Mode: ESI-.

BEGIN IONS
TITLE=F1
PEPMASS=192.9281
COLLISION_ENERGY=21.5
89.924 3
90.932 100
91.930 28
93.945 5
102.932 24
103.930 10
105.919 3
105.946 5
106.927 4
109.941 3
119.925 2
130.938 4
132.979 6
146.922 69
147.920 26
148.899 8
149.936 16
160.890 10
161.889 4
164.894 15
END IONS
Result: Reads as inorganic or metal-containing ion. Estimated probability 0.80. Retention 1093 s.

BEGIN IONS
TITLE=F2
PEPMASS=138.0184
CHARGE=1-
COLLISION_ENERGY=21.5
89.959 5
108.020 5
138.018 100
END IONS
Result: Reads as inorganic or metal-containing ion. A better scan would help confirm this. Estimated probability 0.78. Retention 1093 s.

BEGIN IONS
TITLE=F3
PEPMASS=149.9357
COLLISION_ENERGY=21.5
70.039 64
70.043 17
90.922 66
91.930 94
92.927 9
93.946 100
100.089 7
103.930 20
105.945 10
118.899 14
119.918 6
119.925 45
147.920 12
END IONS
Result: Reads as inorganic or metal-containing ion. Estimated probability 0.80. Retention 1095 s.

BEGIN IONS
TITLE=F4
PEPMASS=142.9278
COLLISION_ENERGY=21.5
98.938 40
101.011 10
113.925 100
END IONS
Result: Reads as inorganic or metal-containing ion. A better scan would help confirm this. Estimated probability 0.78. Retention 1096 s.

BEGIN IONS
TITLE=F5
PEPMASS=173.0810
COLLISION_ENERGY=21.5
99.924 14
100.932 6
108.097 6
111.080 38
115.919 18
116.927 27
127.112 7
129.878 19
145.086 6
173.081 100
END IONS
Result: Reads as inorganic or metal-containing ion. A better scan would help confirm this. Estimated probability 0.78. Retention 1086 s.

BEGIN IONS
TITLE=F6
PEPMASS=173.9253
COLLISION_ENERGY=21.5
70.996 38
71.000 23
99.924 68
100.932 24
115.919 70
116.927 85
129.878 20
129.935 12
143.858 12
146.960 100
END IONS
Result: Reads as inorganic or metal-containing ion. Estimated probability 0.80. Retention 1096 s.

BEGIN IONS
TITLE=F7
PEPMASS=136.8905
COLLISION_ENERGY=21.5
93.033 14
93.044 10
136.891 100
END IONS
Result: Reads as inorganic or metal-containing ion. A better scan would help confirm this. Estimated probability 0.78. Retention 1087 s.

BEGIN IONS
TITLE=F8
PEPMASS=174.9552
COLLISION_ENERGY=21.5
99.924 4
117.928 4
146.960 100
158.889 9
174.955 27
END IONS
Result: Reads as inorganic or metal-containing ion. A better scan would help confirm this. Estimated probability 0.78. Retention 1086 s.

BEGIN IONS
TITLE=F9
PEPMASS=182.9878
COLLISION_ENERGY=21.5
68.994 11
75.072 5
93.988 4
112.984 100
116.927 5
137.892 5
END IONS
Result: Reads as inorganic or metal-containing ion. Estimated probability 0.80. Retention 1090 s.

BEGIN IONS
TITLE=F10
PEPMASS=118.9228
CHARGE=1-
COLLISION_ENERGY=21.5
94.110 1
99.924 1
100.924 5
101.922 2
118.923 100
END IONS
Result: Reads as inorganic or metal-containing ion. Estimated probability 0.80. Retention 1085 s.

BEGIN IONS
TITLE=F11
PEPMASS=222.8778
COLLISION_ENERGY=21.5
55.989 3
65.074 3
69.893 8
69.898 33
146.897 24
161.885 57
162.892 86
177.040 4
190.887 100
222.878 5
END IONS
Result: Reads as inorganic or metal-containing ion. Estimated probability 0.80. Retention 1085 s.

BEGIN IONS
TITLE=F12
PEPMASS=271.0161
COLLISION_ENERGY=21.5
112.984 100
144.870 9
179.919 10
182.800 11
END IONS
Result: Reads as inorganic or metal-containing ion. Estimated probability 0.65. Retention 1085 s.

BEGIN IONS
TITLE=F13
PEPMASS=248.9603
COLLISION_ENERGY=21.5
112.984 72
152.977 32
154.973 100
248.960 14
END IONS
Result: Reads as inorganic or metal-containing ion. Estimated probability 0.80. Retention 1095 s.

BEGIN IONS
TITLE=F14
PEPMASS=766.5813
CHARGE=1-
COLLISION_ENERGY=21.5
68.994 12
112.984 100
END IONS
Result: Tentative composition C42H81NNaO9-. Another ion of the same compound would help confirm this. Retention 1090 s.

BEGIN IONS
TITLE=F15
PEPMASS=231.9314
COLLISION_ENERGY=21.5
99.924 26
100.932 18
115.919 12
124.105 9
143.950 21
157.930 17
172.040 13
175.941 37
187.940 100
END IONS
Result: Reads as inorganic or metal-containing ion. Estimated probability 0.80. Retention 1087 s.

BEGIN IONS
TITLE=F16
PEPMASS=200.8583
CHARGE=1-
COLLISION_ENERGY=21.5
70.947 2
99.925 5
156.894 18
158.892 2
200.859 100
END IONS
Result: Reads as inorganic or metal-containing ion. Estimated probability 0.65. Retention 1085 s.

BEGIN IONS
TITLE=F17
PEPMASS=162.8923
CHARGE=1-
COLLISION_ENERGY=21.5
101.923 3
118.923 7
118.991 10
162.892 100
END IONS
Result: Reads as inorganic or metal-containing ion. A better scan would help confirm this. Estimated probability 0.78. Retention 1094 s.

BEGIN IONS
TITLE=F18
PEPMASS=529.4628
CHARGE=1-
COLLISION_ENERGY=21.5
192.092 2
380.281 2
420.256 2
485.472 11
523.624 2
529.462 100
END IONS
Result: C35H61O3-; most likely C35H62O3 as [M-H]-. No structure assigned. Estimated probability 0.80. Retention 1093 s.
Peak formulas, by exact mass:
  485.472: C34H61O- (CO2 lost)
  529.462: precursor

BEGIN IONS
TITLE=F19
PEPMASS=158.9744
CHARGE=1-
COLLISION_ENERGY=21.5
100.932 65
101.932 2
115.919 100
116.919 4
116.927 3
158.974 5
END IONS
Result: Reads as inorganic or metal-containing ion. Estimated probability 0.80. Retention 1087 s.

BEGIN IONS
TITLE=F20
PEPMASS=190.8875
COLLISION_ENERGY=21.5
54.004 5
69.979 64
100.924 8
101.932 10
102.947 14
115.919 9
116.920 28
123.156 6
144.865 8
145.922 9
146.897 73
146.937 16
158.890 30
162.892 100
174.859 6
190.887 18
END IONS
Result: Reads as inorganic or metal-containing ion. Estimated probability 0.80. The spectrum may be mixed. Retention 1085 s.

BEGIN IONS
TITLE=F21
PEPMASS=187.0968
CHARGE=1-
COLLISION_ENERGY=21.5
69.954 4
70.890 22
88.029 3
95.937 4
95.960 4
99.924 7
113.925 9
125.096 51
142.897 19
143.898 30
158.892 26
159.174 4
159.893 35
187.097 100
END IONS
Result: Reads as inorganic or metal-containing ion. A better scan would help confirm this. Estimated probability 0.78. Retention 1090 s.

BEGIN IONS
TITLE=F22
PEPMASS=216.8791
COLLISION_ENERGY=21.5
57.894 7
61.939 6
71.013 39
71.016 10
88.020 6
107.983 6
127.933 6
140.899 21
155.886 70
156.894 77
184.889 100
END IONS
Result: Reads as inorganic or metal-containing ion. Estimated probability 0.80. Retention 1088 s.

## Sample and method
Organism: Solanum lycopersicum
Instrument: Thermo Q Exactive Plus Orbitrap
Run details: extract: isopropanol/chloroform/methanol lipid extraction; method: C30 reversed phase, negative mode; treatment: hypoxia (48 h waterlogging); strain: Moneymaker; material: roots; chromatography: Reversed phase; Thermo Accucore C30 (150 x 2.1mm,2.6um)
Data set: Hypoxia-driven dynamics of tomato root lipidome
